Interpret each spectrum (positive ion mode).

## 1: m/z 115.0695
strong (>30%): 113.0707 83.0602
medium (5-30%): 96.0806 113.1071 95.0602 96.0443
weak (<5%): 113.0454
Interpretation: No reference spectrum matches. Formula: undetermined.

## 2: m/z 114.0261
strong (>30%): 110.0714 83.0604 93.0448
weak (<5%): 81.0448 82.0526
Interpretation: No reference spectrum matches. Formula: undetermined.

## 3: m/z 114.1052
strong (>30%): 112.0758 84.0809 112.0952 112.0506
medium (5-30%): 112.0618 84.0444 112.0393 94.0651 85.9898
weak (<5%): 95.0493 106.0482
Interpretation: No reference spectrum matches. Formula: undetermined.

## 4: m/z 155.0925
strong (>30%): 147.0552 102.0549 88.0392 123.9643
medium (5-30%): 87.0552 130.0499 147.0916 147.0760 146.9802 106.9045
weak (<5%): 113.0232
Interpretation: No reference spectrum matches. Formula: undetermined. Small ions: 102.0549 C4H8NO2+, 88.0392 C3H6NO2+, 87.0552 C3H7N2O+.

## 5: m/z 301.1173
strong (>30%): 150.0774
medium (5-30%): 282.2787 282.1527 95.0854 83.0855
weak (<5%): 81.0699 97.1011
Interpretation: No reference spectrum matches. Formula: undetermined. Small ions: 95.0854 C7H11+, 83.0855 C6H11+.

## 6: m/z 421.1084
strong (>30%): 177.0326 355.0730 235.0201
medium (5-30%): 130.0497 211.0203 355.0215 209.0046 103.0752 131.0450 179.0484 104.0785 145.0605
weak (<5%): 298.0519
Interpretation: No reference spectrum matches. Tentative formulas, best first: C15H21N2O12+, score 0.57. The first would be C15H20N2O12 as [M+H]+. Assuming C15H21N2O12+: peaks explained: 235.0201 C6H7N2O8+, 211.0203 C4H7N2O8+, 209.0046 C4H5N2O8+, 179.0484 C13H7O+, 145.0605 C5H9N2O3+, 131.0450 C4H7N2O3+, 130.0497 C5H8NO3+, 103.0752 C5H11O2+.

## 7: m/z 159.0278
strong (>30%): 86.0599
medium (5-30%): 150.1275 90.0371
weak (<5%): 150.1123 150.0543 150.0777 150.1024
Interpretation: Best ion formula, uncertain: C5H4N4NaO+. Some main peaks are unassigned, so the spectrum may be mixed.

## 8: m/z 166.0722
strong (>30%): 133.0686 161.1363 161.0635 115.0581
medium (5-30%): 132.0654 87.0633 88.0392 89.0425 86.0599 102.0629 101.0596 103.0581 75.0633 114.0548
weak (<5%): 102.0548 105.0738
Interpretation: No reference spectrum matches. Formula: undetermined. Small ions: 132.0654 C5H10NO3+, 114.0548 C5H8NO2+, 88.0392 C3H6NO2+, 86.0599 C4H8NO+.
